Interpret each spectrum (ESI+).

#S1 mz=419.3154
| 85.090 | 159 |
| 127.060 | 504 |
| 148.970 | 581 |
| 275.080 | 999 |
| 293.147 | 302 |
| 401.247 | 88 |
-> Ion formula probably C26H43O4+. This scan alone may not settle the call. Some main peaks are unassigned, so the spectrum may be mixed. Retention time: 14.7 min.

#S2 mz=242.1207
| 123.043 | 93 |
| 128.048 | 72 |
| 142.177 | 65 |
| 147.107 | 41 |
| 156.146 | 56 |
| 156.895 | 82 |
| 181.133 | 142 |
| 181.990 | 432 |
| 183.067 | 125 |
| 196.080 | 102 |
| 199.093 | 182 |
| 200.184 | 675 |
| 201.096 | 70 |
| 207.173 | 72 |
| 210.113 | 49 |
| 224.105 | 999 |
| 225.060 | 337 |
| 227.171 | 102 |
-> Ion formula probably C12H20NO2S+. This scan alone may not settle the call. Some main peaks are unassigned, so the spectrum may be mixed. Retention time: 14.7 min.

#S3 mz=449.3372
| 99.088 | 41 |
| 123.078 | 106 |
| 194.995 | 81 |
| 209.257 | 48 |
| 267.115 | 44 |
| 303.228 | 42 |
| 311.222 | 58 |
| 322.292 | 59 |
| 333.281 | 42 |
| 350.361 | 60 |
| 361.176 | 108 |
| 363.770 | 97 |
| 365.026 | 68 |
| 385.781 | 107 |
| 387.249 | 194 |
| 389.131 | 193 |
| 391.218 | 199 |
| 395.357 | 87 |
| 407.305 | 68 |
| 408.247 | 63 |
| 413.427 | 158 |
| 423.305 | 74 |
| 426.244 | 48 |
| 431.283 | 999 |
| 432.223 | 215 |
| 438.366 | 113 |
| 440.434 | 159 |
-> Ion formula probably C26H45N2O4+. This scan alone may not settle the call. Some main peaks are unassigned, so the spectrum may be mixed. Retention time: 14.8 min.

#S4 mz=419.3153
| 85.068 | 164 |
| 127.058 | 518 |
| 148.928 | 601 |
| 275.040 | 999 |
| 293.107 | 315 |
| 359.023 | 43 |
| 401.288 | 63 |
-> Composition C26H43O4+; not identified further. This scan alone may not settle the call. Some main peaks are unassigned, so the spectrum may be mixed. Retention time: 14.9 min.

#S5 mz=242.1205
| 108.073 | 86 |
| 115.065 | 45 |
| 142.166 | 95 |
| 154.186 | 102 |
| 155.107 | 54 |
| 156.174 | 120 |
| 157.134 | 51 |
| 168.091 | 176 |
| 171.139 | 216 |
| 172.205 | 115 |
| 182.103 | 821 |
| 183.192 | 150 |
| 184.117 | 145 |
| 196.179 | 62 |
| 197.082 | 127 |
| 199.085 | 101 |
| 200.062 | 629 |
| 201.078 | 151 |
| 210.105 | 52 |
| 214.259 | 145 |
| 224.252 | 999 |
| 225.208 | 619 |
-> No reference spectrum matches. No formula scored well. Retention time: 15.2 min.

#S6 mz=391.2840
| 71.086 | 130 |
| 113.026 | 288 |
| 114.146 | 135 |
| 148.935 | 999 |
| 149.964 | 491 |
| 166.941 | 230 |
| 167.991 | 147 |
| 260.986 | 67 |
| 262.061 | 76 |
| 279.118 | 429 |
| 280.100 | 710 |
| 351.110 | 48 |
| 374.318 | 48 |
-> Ion formula probably C24H39O4+. This scan alone may not settle the call. Some main peaks are unassigned, so the spectrum may be mixed. Retention time: 15.3 min.

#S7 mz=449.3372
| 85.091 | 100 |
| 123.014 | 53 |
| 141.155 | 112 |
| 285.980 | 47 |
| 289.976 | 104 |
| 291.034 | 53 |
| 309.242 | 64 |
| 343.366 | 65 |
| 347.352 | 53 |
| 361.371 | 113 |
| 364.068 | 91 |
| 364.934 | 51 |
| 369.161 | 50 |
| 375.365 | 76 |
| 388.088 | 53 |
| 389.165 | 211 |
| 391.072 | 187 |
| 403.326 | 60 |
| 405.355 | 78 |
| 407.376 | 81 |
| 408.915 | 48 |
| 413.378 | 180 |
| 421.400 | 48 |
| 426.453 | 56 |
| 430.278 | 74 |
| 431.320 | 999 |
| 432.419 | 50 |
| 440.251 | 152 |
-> Ion formula probably C26H45N2O4+. Retention time: 15.3 min.

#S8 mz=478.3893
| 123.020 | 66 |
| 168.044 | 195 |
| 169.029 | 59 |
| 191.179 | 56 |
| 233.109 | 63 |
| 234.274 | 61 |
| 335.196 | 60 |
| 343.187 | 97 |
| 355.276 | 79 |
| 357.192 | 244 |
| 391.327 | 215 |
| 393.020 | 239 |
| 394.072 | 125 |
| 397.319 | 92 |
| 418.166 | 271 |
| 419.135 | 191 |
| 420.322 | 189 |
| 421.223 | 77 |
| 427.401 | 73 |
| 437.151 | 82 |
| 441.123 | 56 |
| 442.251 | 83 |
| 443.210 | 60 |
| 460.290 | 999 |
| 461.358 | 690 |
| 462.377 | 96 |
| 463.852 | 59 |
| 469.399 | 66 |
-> Ion formula probably C29H52NO4+. Some main peaks are unassigned, so the spectrum may be mixed. Retention time: 15.3 min.

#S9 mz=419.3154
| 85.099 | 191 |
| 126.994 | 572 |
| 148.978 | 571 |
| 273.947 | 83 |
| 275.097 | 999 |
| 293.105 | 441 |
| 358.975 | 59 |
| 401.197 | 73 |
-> Ion formula probably C26H43O4+. This scan alone may not settle the call. Some main peaks are unassigned, so the spectrum may be mixed. Retention time: 15.4 min.

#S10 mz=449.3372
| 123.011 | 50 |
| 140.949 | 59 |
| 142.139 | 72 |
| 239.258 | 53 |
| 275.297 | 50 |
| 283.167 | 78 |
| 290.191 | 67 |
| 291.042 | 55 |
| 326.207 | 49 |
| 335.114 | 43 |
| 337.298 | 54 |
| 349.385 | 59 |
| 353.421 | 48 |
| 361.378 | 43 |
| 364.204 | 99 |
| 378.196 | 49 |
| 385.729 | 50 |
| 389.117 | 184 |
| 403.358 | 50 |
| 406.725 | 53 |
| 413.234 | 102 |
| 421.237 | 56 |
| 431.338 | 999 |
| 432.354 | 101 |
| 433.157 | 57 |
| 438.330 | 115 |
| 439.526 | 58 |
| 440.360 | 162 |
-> Ion formula probably C26H45N2O4+. This scan alone may not settle the call. Some main peaks are unassigned, so the spectrum may be mixed. Retention time: 15.5 min.

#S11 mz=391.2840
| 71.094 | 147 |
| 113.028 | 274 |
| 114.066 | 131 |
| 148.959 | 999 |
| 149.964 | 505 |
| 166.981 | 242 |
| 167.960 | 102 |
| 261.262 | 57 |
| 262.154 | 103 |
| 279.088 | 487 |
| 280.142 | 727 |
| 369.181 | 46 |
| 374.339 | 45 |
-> Ion formula probably C24H39O4+. This scan alone may not settle the call. Some main peaks are unassigned, so the spectrum may be mixed. Retention time: 15.5 min.

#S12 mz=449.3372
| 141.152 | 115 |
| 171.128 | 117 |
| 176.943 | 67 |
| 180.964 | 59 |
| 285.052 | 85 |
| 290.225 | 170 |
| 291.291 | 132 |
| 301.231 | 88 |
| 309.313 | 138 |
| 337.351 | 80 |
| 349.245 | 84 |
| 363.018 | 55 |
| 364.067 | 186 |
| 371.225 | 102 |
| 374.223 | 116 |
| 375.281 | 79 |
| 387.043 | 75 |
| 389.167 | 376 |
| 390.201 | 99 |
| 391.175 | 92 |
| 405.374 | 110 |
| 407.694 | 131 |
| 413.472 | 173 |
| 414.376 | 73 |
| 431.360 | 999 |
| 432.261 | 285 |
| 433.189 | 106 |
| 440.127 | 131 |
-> Ion formula probably C26H45N2O4+. This scan alone may not settle the call. Some main peaks are unassigned, so the spectrum may be mixed. Retention time: 15.7 min.

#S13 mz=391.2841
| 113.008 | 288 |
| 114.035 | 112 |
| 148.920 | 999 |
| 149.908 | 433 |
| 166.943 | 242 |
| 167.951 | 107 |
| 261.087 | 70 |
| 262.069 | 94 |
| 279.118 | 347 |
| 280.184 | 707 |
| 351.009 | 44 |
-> Composition C24H39O4+; not identified further. This scan alone may not settle the call. Some main peaks are unassigned, so the spectrum may be mixed. Retention time: 16.1 min.

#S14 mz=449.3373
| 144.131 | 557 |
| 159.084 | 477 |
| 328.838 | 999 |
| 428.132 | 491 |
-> Ion formula probably C26H45N2O4+. This scan alone may not settle the call. Retention time: 16.1 min.

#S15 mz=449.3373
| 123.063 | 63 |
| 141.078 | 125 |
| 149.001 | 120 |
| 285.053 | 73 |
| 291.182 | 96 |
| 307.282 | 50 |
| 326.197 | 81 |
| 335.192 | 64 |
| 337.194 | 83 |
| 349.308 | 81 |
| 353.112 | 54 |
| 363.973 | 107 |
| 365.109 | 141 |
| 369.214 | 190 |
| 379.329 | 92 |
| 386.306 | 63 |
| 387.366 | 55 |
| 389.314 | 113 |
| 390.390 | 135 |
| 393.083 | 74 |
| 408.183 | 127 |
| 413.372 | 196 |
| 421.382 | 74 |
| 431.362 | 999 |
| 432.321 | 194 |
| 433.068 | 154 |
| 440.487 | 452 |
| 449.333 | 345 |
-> Ion formula probably C26H45N2O4+. This scan alone may not settle the call. Some main peaks are unassigned, so the spectrum may be mixed. Retention time: 16.1 min.

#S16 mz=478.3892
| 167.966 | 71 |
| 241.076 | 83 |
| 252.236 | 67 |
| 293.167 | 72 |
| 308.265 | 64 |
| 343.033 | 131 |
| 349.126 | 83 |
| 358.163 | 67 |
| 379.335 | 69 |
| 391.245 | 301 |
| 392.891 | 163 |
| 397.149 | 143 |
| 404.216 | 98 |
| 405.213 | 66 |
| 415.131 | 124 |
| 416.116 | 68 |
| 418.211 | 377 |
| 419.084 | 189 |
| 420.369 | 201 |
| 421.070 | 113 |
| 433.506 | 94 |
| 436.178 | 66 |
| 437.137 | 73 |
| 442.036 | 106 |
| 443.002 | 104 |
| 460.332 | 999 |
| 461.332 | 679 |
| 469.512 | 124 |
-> Ion formula probably C29H52NO4+. Some main peaks are unassigned, so the spectrum may be mixed. Retention time: 16.2 min.

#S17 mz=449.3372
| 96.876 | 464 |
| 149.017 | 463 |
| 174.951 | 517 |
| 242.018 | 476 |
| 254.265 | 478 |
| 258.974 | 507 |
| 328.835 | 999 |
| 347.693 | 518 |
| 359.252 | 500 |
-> Ion formula probably C26H45N2O4+. This scan alone may not settle the call. Retention time: 16.3 min.

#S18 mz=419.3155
| 149.024 | 999 | <C8H5O3+>
-> [M+H]+ of C26H42O4; a weak lead is Diisononyl phthalate, CC(C)CCCCCCOC(=O)c1ccccc1C(=O)OCCCCCCC(C)C or something close to it. Retention time: 16.5 min.
Ranked candidates for C26H42O4 [M+H]+: Diisononyl phthalate, CC(C)CCCCCCOC(=O)c1ccccc1C(=O)OCCCCCCC(C)C, p=62%; Octyl decyl phthalate, CCCCCCCCCCOC(=O)c1ccccc1C(=O)OCCCCCCCC, p=3%; Dinonyl phthalate, CCCCCCCCCOC(=O)c1ccccc1C(=O)OCCCCCCCCC, p=3%; something else, p=32%

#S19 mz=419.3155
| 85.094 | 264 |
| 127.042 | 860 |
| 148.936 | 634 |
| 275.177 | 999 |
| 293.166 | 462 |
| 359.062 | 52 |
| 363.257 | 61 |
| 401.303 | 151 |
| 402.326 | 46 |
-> Composition C26H43O4+; not identified further. This scan alone may not settle the call. Some main peaks are unassigned, so the spectrum may be mixed. Retention time: 16.5 min.

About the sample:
MS platform: LTQ Velos ETD
Method: LC-MS/MS lipidomics positive mode
Run type: blank
Title: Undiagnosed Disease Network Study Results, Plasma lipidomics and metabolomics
